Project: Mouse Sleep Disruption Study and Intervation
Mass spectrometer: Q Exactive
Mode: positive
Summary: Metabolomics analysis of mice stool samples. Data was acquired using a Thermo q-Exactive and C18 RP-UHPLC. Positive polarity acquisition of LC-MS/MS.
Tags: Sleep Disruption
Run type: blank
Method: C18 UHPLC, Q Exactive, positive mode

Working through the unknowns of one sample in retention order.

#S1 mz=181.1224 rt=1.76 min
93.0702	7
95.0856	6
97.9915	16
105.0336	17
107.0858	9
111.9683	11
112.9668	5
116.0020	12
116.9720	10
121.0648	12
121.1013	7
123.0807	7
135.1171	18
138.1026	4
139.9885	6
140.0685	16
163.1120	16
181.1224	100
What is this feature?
C11H17O2+; most likely C11H16O2 as [M+H]+. No structure assigned.

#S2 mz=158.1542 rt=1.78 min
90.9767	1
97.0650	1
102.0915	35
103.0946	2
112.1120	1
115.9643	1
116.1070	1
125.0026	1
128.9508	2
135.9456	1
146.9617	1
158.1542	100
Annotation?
C9H20NO+; most likely C9H19NO as [M+H]+. No structure assigned. A better scan would help confirm this.
Annotated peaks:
102.0915: C5H12NO+ (loss of C4H8)
112.1120: C7H14N+ (loss of C2H6O)
116.1070: C6H14NO+ (loss of C3H6)
158.1542: precursor

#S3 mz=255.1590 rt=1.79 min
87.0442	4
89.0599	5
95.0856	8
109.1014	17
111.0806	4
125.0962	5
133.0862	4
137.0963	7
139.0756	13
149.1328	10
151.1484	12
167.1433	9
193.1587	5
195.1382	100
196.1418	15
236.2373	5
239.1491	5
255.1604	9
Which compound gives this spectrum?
C14H23O4+; most likely C14H22O4 as [M+H]+. No structure assigned.
Annotated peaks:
95.0856: C7H11+
109.1014: C8H13+
125.0962: C8H13O+
137.0963: C9H13O+
139.0756: C8H11O2+
149.1328: C11H17+
151.1484: C11H19+
167.1433: C11H19O+ (loss of C3H4O3)
193.1587: C13H21O+ (loss of CH2O3)
195.1382: C12H19O2+ (loss of C2H4O2)
255.1604: precursor

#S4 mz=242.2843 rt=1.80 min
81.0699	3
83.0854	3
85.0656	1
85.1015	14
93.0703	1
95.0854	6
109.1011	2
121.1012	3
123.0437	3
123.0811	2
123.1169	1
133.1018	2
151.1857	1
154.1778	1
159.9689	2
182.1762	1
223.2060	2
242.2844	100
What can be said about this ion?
Ion formula C16H36N+; adduct and structure open.

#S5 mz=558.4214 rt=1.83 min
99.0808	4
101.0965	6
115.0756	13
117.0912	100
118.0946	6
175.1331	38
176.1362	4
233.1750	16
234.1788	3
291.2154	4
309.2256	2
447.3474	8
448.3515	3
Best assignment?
[M+NH4]+ of C27H56O10; a weak lead is PPG (9), CC(O)COC(C)COC(C)COC(C)COC(C)COC(C)COC(C)COC(C)COC(C)CO or something close to it.
Annotated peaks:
99.0808: C6H11O+
101.0965: C6H13O+
115.0756: C6H11O2+
117.0912: C6H13O2+
175.1331: C9H19O3+
233.1750: C12H25O4+
Possible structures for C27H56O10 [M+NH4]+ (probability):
PPG (9), CC(O)COC(C)COC(C)COC(C)COC(C)COC(C)COC(C)COC(C)COC(C)CO (0.42)
other (0.58)

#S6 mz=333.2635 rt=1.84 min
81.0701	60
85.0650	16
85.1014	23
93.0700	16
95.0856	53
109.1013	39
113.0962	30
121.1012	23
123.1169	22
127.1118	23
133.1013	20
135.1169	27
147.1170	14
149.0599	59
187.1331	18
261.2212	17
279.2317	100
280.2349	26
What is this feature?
[M+H]+ of C18H36O5; a weak lead is 9,10,11-trihydroxyoctadecanoic acid, CCCCCCCC(O)C(O)C(O)CCCCCCCC(=O)O or something close to it.
Annotated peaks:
81.0701: C6H9+
85.0650: C5H9O+
85.1014: C6H13+
93.0700: C7H9+
95.0856: C7H11+
109.1013: C8H13+
113.0962: C7H13O+
121.1012: C9H13+
123.1169: C9H15+
127.1118: C8H15O+
133.1013: C10H13+
135.1169: C10H15+
147.1170: C11H15+
187.1331: C10H19O3+
261.2212: C18H29O+ (loss of H8O4)
279.2317: C18H31O2+ (loss of 3 H2O)
Possible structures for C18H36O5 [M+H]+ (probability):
9,10,11-trihydroxyoctadecanoic acid, CCCCCCCC(O)C(O)C(O)CCCCCCCC(=O)O (0.12)
Isophloionolic acid, O=C(O)CCCCCCCC(O)C(O)CCCCCCCCO (0.05)
9,10,12-trihydroxyoctadecanoic acid, CCCCCCC(O)CC(O)C(O)CCCCCCCC(=O)O (0.03)
other (0.80)

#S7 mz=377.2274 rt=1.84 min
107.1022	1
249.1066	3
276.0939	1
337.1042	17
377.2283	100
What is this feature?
Best ion formula, uncertain: C17H33N2O7+. A better scan would help confirm this.

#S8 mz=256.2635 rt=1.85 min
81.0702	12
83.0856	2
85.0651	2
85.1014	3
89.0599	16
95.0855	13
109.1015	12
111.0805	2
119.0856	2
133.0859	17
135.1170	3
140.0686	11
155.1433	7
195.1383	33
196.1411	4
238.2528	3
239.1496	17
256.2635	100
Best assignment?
Ion formula C16H34NO+; adduct and structure open. A better scan would help confirm this.

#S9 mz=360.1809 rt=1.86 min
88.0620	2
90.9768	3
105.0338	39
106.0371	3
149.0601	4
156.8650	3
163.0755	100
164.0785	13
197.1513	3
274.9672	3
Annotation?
[M+NH4]+ of C20H22O5; best candidate, uncertain: Di(propylene glycol) dibenzoate, CC(COCC(C)OC(=O)c1ccccc1)OC(=O)c1ccccc1.
Annotated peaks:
105.0338: C7H5O+
163.0755: C10H11O2+
Possible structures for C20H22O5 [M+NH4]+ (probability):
Di(propylene glycol) dibenzoate, CC(COCC(C)OC(=O)c1ccccc1)OC(=O)c1ccccc1 (0.63)
2-(2-benzoyloxypropoxy)propyl benzoate, CC(COC(=O)c1ccccc1)OCC(C)OC(=O)c1ccccc1 (0.14)
2-(1-benzoyloxypropan-2-yloxy)propyl benzoate, CC(COC(=O)c1ccccc1)OC(C)COC(=O)c1ccccc1 (0.06)
3-(3-benzoyloxypropoxy)propyl benzoate, O=C(OCCCOCCCOC(=O)c1ccccc1)c1ccccc1 (0.04)
other (0.13)

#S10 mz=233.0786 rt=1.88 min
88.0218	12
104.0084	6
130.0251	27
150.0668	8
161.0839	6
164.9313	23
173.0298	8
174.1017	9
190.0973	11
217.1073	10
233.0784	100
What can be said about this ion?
Ion formula C11H14NaO4+; adduct and structure open. This ion alone may not settle the call.

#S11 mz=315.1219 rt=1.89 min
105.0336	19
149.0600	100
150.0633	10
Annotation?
[M+H]+ of C18H18O5, probably Diethylene glycol dibenzoate, O=C(OCCOCCOC(=O)c1ccccc1)c1ccccc1.
Annotated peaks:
105.0336: C7H5O+ benzoyl
149.0600: C9H9O2+
Possible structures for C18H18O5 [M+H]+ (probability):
Diethylene glycol dibenzoate, O=C(OCCOCCOC(=O)c1ccccc1)c1ccccc1 (0.84)
other (0.16)

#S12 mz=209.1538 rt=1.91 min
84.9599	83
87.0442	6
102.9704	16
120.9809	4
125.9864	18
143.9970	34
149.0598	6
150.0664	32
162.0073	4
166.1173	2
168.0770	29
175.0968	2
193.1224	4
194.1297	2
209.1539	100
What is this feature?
Ion formula C13H21O2+; adduct and structure open. A better scan would help confirm this. Some main peaks are unassigned, so the spectrum may be mixed.

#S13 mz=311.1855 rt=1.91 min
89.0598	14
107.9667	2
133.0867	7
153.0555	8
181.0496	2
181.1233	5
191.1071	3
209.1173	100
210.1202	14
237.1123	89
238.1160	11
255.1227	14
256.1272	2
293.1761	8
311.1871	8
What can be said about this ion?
C17H27O5+; most likely C17H26O5 as [M+H]+. No structure assigned.
Annotated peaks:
153.0555: C8H9O3+
181.1233: C11H17O2+
209.1173: C12H17O3+
237.1123: C13H17O4+ (loss of C4H10O)
255.1227: C13H19O5+ (loss of C4H8)
293.1761: C17H25O4+ (loss of H2O)
311.1871: precursor

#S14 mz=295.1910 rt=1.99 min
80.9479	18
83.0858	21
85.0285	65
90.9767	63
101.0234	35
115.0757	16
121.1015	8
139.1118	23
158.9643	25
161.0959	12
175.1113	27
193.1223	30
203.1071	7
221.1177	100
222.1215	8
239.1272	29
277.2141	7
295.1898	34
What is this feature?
C17H27O4+; most likely C17H26O4 as [M+H]+. No structure assigned.
Annotated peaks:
83.0858: C6H11+
85.0285: C4H5O2+
101.0234: C4H5O3+
115.0757: C6H11O2+
121.1015: C9H13+
139.1118: C9H15O+
161.0959: C11H13O+
175.1113: C12H15O+
193.1223: C12H17O2+
221.1177: C13H17O3+ (loss of C4H10O)
239.1272: C13H19O4+ (loss of C4H8)
295.1898: precursor

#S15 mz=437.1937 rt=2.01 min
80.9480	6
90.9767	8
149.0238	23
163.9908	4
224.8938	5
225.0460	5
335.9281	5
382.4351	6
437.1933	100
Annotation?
Best ion formula, uncertain: C24H30NaO6+.

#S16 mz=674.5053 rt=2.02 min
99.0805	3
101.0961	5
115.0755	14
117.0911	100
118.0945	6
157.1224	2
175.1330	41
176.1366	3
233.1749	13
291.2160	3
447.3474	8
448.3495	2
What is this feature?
Likely PPG (11), CC(O)COC(C)COC(C)COC(C)COC(C)COC(C)COC(C)COC(C)COC(C)COC(C)COC(C)CO or a close isomer (C33H68O12, [M+NH4]+). Likely class: Organooxygen compounds.
Annotated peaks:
101.0961: C6H13O+
115.0755: C6H11O2+
117.0911: C6H13O2+
175.1330: C9H19O3+
233.1749: C12H25O4+
Possible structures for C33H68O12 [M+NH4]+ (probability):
PPG (11), CC(O)COC(C)COC(C)COC(C)COC(C)COC(C)COC(C)COC(C)COC(C)COC(C)COC(C)CO (0.41)
other (0.59)

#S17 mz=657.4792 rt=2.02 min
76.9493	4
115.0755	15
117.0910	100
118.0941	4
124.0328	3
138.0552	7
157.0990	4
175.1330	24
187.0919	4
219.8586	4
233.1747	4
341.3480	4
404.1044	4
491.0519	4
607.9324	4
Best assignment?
[M+H]+ of C33H68O12, probably PPG (11), CC(O)COC(C)COC(C)COC(C)COC(C)COC(C)COC(C)COC(C)COC(C)COC(C)COC(C)CO. A better scan would help confirm this.
Annotated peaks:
115.0755: C6H11O2+
117.0910: C6H13O2+
175.1330: C9H19O3+
233.1747: C12H25O4+
Possible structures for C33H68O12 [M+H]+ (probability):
PPG (11), CC(O)COC(C)COC(C)COC(C)COC(C)COC(C)COC(C)COC(C)COC(C)COC(C)COC(C)CO (0.83)
other (0.17)

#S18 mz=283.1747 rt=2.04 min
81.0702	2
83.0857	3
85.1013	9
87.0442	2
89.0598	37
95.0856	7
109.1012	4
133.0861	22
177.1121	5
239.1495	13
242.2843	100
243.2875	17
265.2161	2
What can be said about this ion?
Ion formula C12H27O7+; adduct and structure open. A better scan would help confirm this. Some main peaks are unassigned, so the spectrum may be mixed.

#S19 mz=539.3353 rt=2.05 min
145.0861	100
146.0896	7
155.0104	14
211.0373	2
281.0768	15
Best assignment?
Best ion formula, uncertain: C26H52O9P+.
Annotated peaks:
145.0861: C7H13O3+
155.0104: C3H8O5P+

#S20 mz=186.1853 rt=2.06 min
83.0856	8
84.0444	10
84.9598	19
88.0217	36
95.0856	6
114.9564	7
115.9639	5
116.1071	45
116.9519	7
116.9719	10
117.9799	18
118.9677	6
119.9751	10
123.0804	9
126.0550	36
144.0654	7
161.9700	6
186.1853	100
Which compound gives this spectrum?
C11H24NO+; most likely C11H23NO as [M+H]+. No structure assigned.

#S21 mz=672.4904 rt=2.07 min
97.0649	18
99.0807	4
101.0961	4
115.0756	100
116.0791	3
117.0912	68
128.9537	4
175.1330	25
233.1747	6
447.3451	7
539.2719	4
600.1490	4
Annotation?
C33H70NO12+; most likely C33H66O12 as [M+NH4]+. No structure assigned.
Annotated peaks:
97.0649: C6H9O+
115.0756: C6H11O2+
117.0912: C6H13O2+
175.1330: C9H19O3+
233.1747: C12H25O4+
Possible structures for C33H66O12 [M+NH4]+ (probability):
CC(O)COC(C)COC(C)COC(C)COC(C)COC(C)COC(C)COC(C)COC(C)COC(C)COCC1CO1 (in silico) (0.13)
other (0.87)

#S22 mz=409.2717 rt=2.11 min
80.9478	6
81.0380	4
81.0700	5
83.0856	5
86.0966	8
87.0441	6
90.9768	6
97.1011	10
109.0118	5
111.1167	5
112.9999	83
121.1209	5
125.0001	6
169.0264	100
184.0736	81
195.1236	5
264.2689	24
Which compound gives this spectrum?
Tentative formulas, best first: C20H42O6P+ (70% of fragment height). If right, neutral C20H41O6P, [M+H]+. Assuming C20H42O6P+: assigned ions: 169.0264 C4H10O5P+, 125.0001 C2H6O4P+, 112.9999 CH6O4P+, 111.1167 C8H15+, 97.1011 C7H13+, 87.0441 C4H7O2+, 83.0856 C6H11+, 81.0700 C6H9+. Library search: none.

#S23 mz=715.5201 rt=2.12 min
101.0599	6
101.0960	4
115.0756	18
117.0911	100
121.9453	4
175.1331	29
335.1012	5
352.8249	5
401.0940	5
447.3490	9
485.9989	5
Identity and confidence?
[M+H]+ of C36H74O13; best candidate, uncertain: PPG (12), CC(O)COC(C)COC(C)COC(C)COC(C)COC(C)COC(C)COC(C)COC(C)COC(C)COC(C)COC(C)CO. Likely class: Organooxygen compounds.
Annotated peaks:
101.0599: C5H9O2+
101.0960: C6H13O+
115.0756: C6H11O2+
117.0911: C6H13O2+
175.1331: C9H19O3+
Possible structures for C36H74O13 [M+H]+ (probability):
PPG (12), CC(O)COC(C)COC(C)COC(C)COC(C)COC(C)COC(C)COC(C)COC(C)COC(C)COC(C)COC(C)CO (0.67)
other (0.33)

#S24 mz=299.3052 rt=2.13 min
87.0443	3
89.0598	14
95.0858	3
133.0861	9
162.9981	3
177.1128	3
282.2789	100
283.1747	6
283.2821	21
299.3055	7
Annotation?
C18H39N2O+; most likely C18H38N2O as [M+H]+. No structure assigned.
Annotated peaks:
282.2789: C18H36NO+ (loss of NH3)
299.3055: precursor
Possible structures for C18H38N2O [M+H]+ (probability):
N-(2-aminoethyl)hexadecanamide, CCCCCCCCCCCCCCCC(=O)NCCN (0.15)
CCCCCCCCCCCCCCC(=O)NCCCN (in silico) (0.08)
other (0.77)

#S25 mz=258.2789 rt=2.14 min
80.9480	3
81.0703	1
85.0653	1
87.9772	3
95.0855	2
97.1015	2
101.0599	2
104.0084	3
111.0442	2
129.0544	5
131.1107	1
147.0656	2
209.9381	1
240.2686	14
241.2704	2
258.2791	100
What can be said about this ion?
C16H36NO+; most likely C16H35NO as [M+H]+. No structure assigned.
